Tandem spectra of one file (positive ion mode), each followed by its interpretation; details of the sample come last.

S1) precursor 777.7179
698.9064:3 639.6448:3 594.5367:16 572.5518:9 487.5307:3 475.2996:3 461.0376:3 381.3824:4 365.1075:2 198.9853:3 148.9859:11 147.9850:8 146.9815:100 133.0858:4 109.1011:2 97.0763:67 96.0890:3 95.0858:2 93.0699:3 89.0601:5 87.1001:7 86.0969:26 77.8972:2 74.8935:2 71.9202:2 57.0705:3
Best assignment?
Low-mass fragments fit 97.0763 C5H9N2+, 86.0969 C5H12N+. No formula scored well. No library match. The spectrum may be mixed. Eluted at 719 s. CE 30.

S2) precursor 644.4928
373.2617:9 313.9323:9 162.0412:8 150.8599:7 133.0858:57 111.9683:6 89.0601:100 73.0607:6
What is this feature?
Main product ions: 133.0858 C6H13O3+, 89.0601 C4H9O2+. Tentatively CCCCCCCCCCCCOCCOCCOCCOCCOCCOCCOCCOCCOCCOCCO or a related isomer (C32H66O11, [M+NH4]+). Estimated probability 0.60. Eluted at 719 s. CE 30.
Chance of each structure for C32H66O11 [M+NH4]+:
  CCCCCCCCCCCCOCCOCCOCCOCCOCCOCCOCCOCCOCCOCCO 60%
  CCCCCCOCCOCCOCCOCCOCCOCCOCCOCCOCCOCCOCCCCCC 6%
  CCCCCCCOCCOCCOCCOCCOCCOCCOCCOCCOCCOCCOCCCCC 5%
  other 29%

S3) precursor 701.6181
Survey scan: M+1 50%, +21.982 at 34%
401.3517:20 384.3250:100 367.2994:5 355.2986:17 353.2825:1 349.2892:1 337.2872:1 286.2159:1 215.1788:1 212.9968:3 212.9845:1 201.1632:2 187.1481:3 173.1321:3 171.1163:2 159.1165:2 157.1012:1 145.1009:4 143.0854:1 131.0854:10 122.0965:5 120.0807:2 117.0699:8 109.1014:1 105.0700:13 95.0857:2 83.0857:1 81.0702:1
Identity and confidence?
Fragments: 131.0854 C10H11+, 117.0699 C9H9+, 105.0700 C8H9+. Best ion formula, uncertain: C44H81N2O4+. Estimated probability 0.67. Eluted at 720 s. CE 30.
Chance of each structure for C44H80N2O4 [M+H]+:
  CCCCCCC(O)CCCCCCCCCCC(=O)NCc1cccc(CNC(=O)CCCCCCCCCCC(O)CCCCCC)c1 51%
  other 49%

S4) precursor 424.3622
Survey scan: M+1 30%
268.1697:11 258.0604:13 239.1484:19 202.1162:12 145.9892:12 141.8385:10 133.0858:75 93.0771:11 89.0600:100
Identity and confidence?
Likely Laureth-5, CCCCCCCCCCCCOCCOCCOCCOCCOCCO or a close isomer (C22H46O6, [M+NH4]+). Estimated probability 0.87. Eluted at 720 s. CE 30.
Chance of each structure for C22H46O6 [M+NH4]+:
  Laureth-5, CCCCCCCCCCCCOCCOCCOCCOCCOCCO 34%
  CCCCCCCCCCC(C)OCCOCCOCCOCCOCCO 6%
  other 60%

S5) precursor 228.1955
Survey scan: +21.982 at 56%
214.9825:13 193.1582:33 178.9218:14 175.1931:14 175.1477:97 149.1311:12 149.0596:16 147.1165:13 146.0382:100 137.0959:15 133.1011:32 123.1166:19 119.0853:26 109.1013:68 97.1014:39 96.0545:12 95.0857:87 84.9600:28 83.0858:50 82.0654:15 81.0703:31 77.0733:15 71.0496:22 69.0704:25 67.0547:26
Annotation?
Neutral losses: H2O + NH3 to 193.1582. Main product ions: 175.1477 C13H19+, 109.1013 C8H13+, 95.0857 C7H11+, 83.0858 C6H11+. Ion formula C13H26NO2+; adduct and structure open. Estimated probability 1.00. Eluted at 721 s. CE 30.

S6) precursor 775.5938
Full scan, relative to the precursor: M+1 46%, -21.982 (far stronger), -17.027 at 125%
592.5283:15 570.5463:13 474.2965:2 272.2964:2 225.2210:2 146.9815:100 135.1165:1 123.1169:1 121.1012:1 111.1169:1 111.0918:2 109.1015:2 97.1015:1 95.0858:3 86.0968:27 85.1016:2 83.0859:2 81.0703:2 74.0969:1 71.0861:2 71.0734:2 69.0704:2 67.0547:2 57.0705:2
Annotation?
Best ion formula, uncertain: C42H84N2O8P+. Another ion of the same compound would help confirm this. Some main peaks are unassigned, so the spectrum may be mixed. Eluted at 721 s. CE 30.

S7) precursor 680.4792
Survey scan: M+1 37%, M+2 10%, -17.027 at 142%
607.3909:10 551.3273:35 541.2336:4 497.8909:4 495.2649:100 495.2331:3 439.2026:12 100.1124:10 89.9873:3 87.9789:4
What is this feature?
Main product ions: 607.3909 C38H56O4P+, 495.2649 C30H40O4P+, 439.2026 C26H32O4P+. Tentatively Tris(2,4-di-tert-butylphenyl)phosphate, CC(C)(C)c1ccc(OP(=O)(Oc2ccc(C(C)(C)C)cc2C(C)(C)C)Oc2ccc(C(C)(C)C)cc2C(C)(C)C)c(C(C)(C)C)c1 (C42H63O4P, [M+NH4]+). Estimated probability 0.62. Eluted at 722 s. CE 30.
Chance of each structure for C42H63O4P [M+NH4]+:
  Tris(2,4-di-tert-butylphenyl)phosphate, CC(C)(C)c1ccc(OP(=O)(Oc2ccc(C(C)(C)C)cc2C(C)(C)C)Oc2ccc(C(C)(C)C)cc2C(C)(C)C)c(C(C)(C)C)c1 62%
  other 38%

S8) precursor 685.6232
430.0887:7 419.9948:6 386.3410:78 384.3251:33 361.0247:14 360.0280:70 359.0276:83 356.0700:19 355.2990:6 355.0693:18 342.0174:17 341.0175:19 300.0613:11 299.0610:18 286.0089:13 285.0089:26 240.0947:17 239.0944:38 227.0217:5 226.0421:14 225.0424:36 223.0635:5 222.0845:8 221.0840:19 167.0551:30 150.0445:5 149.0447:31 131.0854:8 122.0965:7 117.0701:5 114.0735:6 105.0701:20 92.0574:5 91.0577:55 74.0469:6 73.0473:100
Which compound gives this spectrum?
Likely siloxane background ion. This scan alone may not settle the call. Estimated probability 0.93. The spectrum may be mixed. Eluted at 722 s. CE 30.

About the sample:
Mass spectrometer: Thermo Q Exactive HF-X Orbitrap
Sample metadata: run type: pooled QC; method: reversed phase C30, polarity switching; sample source: Plasma VLDL Fraction; chromatography: Reversed phase; Thermo Accucore C30 (150 x 2.1 mm, 2.6 µm); sec fraction: QC Pool
Dataset: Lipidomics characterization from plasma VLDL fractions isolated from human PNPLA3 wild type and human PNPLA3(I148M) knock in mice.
